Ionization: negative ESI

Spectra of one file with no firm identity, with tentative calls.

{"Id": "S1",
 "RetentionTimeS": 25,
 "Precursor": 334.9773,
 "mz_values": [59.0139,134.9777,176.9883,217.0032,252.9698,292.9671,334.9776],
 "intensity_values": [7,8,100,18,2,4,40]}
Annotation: Ranked ion formulas (unconfirmed): C10H9Cl2N4O3S- 0.16; C8H9N4O5P2S- 0.11.

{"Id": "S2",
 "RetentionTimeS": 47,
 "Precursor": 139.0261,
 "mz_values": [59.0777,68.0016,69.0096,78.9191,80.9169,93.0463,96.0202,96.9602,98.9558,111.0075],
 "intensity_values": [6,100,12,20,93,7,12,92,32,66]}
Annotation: Tentative composition C4H3N4O2-.

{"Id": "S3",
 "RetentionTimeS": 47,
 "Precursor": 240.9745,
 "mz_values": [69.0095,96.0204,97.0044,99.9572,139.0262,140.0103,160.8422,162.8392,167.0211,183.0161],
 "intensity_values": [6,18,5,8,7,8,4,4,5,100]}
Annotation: No confident match or formula.

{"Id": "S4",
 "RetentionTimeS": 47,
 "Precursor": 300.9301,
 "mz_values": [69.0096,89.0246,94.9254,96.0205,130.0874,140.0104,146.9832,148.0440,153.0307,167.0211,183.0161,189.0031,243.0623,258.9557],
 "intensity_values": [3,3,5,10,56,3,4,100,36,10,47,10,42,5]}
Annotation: Unassigned.

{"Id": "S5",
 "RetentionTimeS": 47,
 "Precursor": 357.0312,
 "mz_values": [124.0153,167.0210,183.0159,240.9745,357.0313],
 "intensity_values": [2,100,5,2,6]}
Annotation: Tentative composition C10H6N8NaO6-. Another ion of the same compound would help confirm this.
Fragment ions: 167.0210 = C5H3N4O3-; 357.0313 = C10H6N8NaO6- (precursor)

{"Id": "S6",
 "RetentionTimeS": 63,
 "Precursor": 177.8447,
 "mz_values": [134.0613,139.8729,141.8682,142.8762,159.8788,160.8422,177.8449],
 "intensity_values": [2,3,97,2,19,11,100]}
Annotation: Likely inorganic or metal-containing ion.

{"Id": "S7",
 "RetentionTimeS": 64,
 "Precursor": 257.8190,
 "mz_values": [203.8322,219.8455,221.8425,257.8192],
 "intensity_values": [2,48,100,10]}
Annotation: Likely inorganic or metal-containing ion.

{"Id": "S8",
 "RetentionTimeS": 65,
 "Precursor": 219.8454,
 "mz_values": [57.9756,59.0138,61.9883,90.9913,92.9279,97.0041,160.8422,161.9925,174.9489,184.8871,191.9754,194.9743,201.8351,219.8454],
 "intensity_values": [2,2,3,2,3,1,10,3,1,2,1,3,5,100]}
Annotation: Likely inorganic or metal-containing ion.

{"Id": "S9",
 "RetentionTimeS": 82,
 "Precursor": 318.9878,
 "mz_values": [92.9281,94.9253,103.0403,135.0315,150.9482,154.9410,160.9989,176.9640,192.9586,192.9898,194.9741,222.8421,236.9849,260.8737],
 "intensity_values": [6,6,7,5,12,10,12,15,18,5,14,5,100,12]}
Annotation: Likely inorganic or metal-containing ion.

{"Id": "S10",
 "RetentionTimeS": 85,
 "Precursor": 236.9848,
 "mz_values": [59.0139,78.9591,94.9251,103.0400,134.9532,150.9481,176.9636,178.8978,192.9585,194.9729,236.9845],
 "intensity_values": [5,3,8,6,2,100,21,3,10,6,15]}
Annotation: Likely inorganic or metal-containing ion.

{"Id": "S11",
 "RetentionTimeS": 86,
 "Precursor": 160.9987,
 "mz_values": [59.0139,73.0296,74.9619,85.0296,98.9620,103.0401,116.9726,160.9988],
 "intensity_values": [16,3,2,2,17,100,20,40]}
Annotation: Not annotated.

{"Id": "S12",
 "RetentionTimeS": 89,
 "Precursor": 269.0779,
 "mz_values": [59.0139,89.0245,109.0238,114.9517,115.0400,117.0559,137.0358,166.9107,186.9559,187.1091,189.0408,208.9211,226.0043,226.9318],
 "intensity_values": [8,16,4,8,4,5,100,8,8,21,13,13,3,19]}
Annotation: Tentative composition C11H13N2O6-.
Fragment ions: 59.0139 = C2H3O2-; 89.0245 = C3H5O3-; 117.0559 = C5H9O3-; 137.0358 = C6H5N2O2-; 189.0408 = C7H9O6- (loss of C4H4N2)

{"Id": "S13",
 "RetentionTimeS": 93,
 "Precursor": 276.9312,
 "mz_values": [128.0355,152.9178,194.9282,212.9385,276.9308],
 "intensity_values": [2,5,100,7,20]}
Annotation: Likely inorganic or metal-containing ion.

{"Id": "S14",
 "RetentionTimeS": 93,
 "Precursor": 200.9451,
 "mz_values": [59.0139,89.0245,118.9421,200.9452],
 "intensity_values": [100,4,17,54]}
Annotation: Ranked ion formulas (unconfirmed): C4H6ClO3S2- 0.19.

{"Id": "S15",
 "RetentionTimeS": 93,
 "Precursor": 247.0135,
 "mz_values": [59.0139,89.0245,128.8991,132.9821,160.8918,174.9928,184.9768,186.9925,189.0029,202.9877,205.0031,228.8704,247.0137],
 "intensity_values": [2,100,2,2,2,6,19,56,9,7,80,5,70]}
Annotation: Precursor loses C2H2O to 205.0031, C2H4O2 to 186.9925. Ranked ion formulas (unconfirmed): C5H13O7P2- 0.60. The first would be C5H14O7P2 as [M-H]-. Under C5H13O7P2-: fragments: 205.0031 C3H11O6P2-, 202.9877 C3H9O6P2-, 186.9925 C3H9O5P2-, 184.9768 C3H7O5P2-, 174.9928 C2H9O5P2-, 89.0245 C3H5O3-.

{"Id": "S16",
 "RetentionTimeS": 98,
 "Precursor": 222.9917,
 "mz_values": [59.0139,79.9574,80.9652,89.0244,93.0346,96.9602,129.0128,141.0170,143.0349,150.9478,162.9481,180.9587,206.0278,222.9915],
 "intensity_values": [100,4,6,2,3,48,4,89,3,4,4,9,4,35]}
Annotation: Tentative composition C6H7O7S-. The call may need more than this one scan.
Fragment ions: 59.0139 = C2H3O2-; 80.9652 = HO3S-; 96.9602 = HO4S-; 222.9915 = C6H7O7S- (precursor)

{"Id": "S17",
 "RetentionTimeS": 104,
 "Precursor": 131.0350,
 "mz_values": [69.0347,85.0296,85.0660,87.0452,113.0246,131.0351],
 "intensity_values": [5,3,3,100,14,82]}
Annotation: Tentatively Glutaric acid, O=C(O)CCCC(=O)O (C5H8O4, [M-H]-).
Chance of each structure for C5H8O4 [M-H]-: Glutaric acid, O=C(O)CCCC(=O)O (0.65); Methylsuccinic acid, CC(CC(=O)O)C(=O)O (0.04); 2-hydroxy-2-methyl-3-oxobutanoic acid, CC(=O)C(C)(O)C(=O)O (0.03); none of these (0.28)
Fragment ions: 69.0347 = C4H5O- (loss of CH2O3); 87.0452 = C4H7O2- (loss of CO2); 113.0246 = C5H5O3- (loss of H2O); 131.0351 = C5H7O4- (precursor)

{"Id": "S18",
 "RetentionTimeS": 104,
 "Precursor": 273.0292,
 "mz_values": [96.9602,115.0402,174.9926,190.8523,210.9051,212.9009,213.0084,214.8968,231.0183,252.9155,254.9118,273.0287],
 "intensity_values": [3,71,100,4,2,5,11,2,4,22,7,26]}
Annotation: Precursor loses C2H4O2 to 213.0084. Ranked ion formulas (unconfirmed): C7H15O7P2- 0.63. Under C7H15O7P2-: peaks explained: 213.0084 C5H11O5P2-, 174.9926 C2H9O5P2-, 115.0402 C5H7O3-.

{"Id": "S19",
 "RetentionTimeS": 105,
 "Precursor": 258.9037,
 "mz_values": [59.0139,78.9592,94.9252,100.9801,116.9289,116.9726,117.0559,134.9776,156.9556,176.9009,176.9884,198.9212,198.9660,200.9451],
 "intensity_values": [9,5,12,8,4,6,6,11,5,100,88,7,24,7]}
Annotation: Likely inorganic or metal-containing ion.

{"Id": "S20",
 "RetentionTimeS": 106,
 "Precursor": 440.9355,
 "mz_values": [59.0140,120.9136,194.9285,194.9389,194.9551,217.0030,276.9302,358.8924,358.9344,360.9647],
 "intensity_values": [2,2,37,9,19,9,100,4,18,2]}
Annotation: Likely inorganic or metal-containing ion.

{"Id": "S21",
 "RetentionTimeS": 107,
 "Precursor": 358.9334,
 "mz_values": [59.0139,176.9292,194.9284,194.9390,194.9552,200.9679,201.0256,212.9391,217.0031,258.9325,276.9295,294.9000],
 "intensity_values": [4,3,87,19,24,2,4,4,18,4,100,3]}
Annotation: Likely inorganic or metal-containing ion.

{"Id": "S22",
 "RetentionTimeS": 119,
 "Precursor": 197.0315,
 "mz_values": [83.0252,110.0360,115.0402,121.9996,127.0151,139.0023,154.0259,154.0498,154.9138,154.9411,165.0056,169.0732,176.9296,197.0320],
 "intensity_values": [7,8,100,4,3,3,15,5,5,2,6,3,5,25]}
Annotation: Tentative composition C6H5N4O4-.

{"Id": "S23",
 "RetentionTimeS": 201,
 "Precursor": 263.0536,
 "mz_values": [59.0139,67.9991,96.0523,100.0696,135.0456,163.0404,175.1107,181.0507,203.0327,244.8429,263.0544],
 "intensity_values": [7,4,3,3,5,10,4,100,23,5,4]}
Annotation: Precursor loses C2H4O2 to 203.0327.

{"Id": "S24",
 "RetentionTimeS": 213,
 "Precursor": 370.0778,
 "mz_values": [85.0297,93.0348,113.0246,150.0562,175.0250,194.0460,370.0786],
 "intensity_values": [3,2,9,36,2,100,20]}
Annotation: [M-H]- of C15H17NO10; a weak lead is O=C(O)CNC(=O)c1ccccc1OC1OC(C(=O)O)C(O)C(O)C1O or something close to it. Likely class: Carboxylic acids and derivatives.
Chance of each structure for C15H17NO10 [M-H]-: O=C(O)CNC(=O)c1ccccc1OC1OC(C(=O)O)C(O)C(O)C1O (0.13); O=C(O)CNC(=O)c1cccc(OC2OC(C(=O)O)C(O)C(O)C2O)c1 (0.06); O=C(O)CNC(=O)c1ccc(OC2OC(C(=O)O)C(O)C(O)C2O)cc1 (in silico) (0.05); none of these (0.76)
Fragment ions: 113.0246 = C5H5O3-; 150.0562 = C8H8NO2-; 194.0460 = C9H8NO4-; 370.0786 = C15H16NO10- (precursor)

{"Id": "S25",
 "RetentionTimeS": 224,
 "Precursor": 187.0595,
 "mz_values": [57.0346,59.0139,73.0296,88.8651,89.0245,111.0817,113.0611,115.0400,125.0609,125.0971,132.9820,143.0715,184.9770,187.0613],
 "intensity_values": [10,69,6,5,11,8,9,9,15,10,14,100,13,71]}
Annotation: Not annotated.

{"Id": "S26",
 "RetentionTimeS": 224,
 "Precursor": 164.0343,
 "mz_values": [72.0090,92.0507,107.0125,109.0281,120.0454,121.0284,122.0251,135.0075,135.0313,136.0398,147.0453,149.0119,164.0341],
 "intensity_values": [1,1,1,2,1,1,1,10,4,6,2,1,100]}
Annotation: Precursor loses CO to 136.0398, HNCO to 121.0284, CO2 to 120.0454.

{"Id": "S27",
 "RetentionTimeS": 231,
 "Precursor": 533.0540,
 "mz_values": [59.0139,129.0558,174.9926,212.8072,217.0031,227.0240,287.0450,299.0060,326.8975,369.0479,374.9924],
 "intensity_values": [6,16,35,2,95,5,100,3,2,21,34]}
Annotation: Unknown.

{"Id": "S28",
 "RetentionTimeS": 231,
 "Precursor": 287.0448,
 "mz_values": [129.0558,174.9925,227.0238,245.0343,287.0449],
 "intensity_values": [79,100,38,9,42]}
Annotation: Precursor loses C2H4O2 to 227.0238.

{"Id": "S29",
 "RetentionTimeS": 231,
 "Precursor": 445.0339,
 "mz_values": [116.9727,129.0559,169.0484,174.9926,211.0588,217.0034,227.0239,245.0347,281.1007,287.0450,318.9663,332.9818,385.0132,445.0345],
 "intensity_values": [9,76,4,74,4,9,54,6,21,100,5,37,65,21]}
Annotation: Precursor loses C2H4O2 to 385.0132.
